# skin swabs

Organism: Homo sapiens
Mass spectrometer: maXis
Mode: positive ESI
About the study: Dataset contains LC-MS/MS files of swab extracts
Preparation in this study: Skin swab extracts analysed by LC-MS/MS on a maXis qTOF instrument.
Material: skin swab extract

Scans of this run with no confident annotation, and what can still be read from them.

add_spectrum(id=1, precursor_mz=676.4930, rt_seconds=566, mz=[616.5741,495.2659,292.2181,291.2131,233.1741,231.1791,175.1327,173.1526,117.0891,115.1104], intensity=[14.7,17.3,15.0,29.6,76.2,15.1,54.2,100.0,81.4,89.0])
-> Formula candidates: C36H71NO8P+ (68% of fragment height).

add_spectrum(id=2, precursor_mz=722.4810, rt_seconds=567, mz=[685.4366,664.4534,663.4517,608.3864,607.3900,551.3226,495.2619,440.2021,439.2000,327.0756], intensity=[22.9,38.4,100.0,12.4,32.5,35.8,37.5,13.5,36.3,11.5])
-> Ion formula probably C44H69NO5P+. Confidence 0.58.
Peaks:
327.0756 C18H16O4P+
439.2000 C26H32O4P+
495.2619 C30H40O4P+
551.3226 C34H48O4P+
607.3900 C38H56O4P+
608.3864 C37H55NO4P+
663.4517 C42H64O4P+ (C2H5NO lost)

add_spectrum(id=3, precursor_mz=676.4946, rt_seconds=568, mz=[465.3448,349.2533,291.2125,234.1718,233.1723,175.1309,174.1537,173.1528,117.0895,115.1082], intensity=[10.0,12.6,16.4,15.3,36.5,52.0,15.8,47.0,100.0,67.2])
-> No annotation.

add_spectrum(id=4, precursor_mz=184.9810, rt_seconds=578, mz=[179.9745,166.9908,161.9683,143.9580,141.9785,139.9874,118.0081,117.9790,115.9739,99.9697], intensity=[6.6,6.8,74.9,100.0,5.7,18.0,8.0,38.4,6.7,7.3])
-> Likely inorganic or metal-containing ion. Confidence 0.80.

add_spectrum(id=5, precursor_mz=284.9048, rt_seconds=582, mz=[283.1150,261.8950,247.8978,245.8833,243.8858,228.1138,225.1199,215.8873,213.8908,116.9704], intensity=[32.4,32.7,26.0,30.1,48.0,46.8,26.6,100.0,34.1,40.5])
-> Likely inorganic or metal-containing ion. A better scan would help confirm this. Confidence 0.76.

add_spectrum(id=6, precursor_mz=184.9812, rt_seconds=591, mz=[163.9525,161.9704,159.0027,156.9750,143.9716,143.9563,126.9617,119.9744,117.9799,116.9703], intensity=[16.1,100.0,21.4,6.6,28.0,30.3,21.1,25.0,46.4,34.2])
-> Likely inorganic or metal-containing ion. A better scan would help confirm this. Confidence 0.78.

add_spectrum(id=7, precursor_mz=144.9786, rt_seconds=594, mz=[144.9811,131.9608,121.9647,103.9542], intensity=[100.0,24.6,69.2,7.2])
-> Likely inorganic or metal-containing ion. Confidence 0.80.

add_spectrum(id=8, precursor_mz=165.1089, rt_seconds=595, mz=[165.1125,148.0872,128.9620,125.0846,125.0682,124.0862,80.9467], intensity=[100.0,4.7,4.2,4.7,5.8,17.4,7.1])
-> Ion formula probably C6H14N4Na+. A better scan would help confirm this.

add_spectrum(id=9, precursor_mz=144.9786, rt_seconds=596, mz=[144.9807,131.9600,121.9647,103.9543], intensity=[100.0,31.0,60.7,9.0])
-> Likely inorganic or metal-containing ion. Confidence 0.80.

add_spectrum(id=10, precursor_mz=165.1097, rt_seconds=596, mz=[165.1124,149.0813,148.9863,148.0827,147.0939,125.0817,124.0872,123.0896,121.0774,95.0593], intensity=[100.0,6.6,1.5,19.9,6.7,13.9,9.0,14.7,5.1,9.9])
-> Formula candidates: C6H14N4Na+ (77% of fragment height). Neutral losses: NH3 to 148.0827.

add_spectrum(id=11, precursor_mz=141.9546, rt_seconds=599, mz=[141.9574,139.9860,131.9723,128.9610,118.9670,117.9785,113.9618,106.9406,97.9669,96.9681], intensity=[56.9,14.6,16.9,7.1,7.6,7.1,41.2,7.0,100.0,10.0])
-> Likely inorganic or metal-containing ion. A better scan would help confirm this. Confidence 0.78.

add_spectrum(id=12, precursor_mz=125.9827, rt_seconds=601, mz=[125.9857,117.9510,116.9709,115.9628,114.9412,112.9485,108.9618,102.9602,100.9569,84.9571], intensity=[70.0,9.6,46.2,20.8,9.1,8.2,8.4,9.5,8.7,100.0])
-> Likely inorganic or metal-containing ion. Confidence 0.80.
